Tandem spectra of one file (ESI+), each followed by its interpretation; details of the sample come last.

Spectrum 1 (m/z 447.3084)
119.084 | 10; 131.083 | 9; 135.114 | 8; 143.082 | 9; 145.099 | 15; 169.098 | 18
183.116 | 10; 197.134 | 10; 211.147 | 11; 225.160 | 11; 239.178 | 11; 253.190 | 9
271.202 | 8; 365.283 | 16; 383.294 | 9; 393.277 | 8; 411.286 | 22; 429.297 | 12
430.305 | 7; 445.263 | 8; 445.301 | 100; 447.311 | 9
Tentative composition C27H43O5+. Class: Steroids and steroid derivatives. RT 5.1 min.
Annotated peaks: m/z 429.297 C27H41O4+ (loss of H2O) | m/z 411.286 C27H39O3+ (loss of 2 H2O) | m/z 393.277 C27H37O2+ (loss of 3 H2O) | m/z 365.283 C26H37O+ (loss of CH6O4) | m/z 271.202 C19H27O+ | m/z 253.190 C19H25+ | m/z 239.178 C18H23+ | m/z 225.160 C17H21+ | m/z 211.147 C16H19+ | m/z 183.116 C14H15+ | m/z 169.098 C13H13+ | m/z 145.099 C11H13+ | m/z 135.114 C10H15+ | m/z 131.083 C10H11+ | m/z 119.084 C9H11+

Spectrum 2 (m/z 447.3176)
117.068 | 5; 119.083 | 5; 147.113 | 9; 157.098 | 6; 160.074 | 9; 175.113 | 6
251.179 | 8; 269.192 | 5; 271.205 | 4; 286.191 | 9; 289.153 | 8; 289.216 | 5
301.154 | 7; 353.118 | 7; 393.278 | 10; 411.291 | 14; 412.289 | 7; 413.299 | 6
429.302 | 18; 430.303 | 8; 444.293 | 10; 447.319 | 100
Losses from the precursor: H2O to 429.302, 2 H2O to 411.291. No confident formula. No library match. RT 5.5 min.

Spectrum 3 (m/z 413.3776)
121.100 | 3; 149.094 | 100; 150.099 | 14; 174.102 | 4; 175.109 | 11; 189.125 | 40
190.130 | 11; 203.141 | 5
[M+H-H2O]+ of C29H50O2; a weak lead is alpha-Tocopherol, Cc1c(C)c2c(c(C)c1O)CCC(C)(CCCC(C)CCCC(C)CCCC(C)C)O2 or something close to it. Class: Prenol lipids. RT 7.8 min.
Annotated peaks: m/z 203.141 C14H19O+ | m/z 189.125 C13H17O+ | m/z 175.109 C12H15O+ | m/z 149.094 C10H13O+
Ranked candidates: 61% alpha-Tocopherol, Cc1c(C)c2c(c(C)c1O)CCC(C)(CCCC(C)CCCC(C)CCCC(C)C)O2 as [M+H-H2O]+ | 4% 2,5,7,8-tetramethyl-2-(4,8,12-trimethyltridecyl)chromene, Cc1cc(C)c2c(c1C)OC(C)(CCCC(C)CCCC(C)CCCC(C)C)C=C2 as [M+H]+ (in silico) | 3% 2-hexadecyl-2,5,7,8-tetramethyl-3,4-dihydrochromen-6-ol, CCCCCCCCCCCCCCCCC1(C)CCc2c(C)c(O)c(C)c(C)c2O1 as [M+H-H2O]+ | 3% Cc1cc(C)c2c(c1C)OC(C)(CCCC(C)CCCC(C)CCCC(C)C)C(O)C2 as [M+H-H2O]+ | 3% Cc1c(C)c2c(c(C)c1O)CC(C)(CCCC(C)CCCC(C)CCCC(C)C)OC2 as [M+H-H2O]+ | 26% other

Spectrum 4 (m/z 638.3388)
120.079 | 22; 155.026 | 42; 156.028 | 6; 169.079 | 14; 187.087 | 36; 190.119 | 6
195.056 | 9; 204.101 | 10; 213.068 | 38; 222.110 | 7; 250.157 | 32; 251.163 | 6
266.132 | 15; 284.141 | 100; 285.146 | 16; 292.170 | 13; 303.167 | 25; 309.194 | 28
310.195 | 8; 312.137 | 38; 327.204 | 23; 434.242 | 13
C34H48N5O5S+; most likely C34H47N5O5S as [M+H]+. No structure assigned. Class: Carboxylic acids and derivatives. RT 4.9 min.
Annotated peaks: m/z 303.167 C17H23N2O3+ | m/z 292.170 C17H26NOS+ | m/z 222.110 C12H16NO3+ | m/z 204.101 C12H14NO2+ | m/z 195.056 C9H11N2OS+ | m/z 187.087 C8H15N2OS+ | m/z 169.079 C4H13N2O5+ | m/z 155.026 C6H7N2OS+ | m/z 120.079 C8H10N+
Ranked candidates for C34H47N5O5S [M+H]+: 12% CC(=O)NC(Cc1ccccc1)C(O)CC(Cc1ccccc1)NC(=O)C(NC(=O)N(C)Cc1csc(C(C)(C)O)n1)C(C)C (in silico) | 4% CC(=O)NC(Cc1ccccc1)CC(O)C(Cc1ccccc1)NC(=O)C(NC(=O)N(C)Cc1csc(C(C)(C)O)n1)C(C)C (in silico) | 84% other

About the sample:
Organism: Homo sapiens
Instrument: maXis
Study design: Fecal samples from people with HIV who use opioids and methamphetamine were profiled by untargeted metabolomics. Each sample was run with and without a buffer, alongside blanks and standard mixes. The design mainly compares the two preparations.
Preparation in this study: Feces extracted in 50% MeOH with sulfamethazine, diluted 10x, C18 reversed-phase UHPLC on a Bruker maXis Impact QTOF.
Extract: 50% methanol
Clinical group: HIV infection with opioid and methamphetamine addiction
Material: feces
Treatment: no buffer
Method: C18 RP-UHPLC, Bruker maXis Impact
Title: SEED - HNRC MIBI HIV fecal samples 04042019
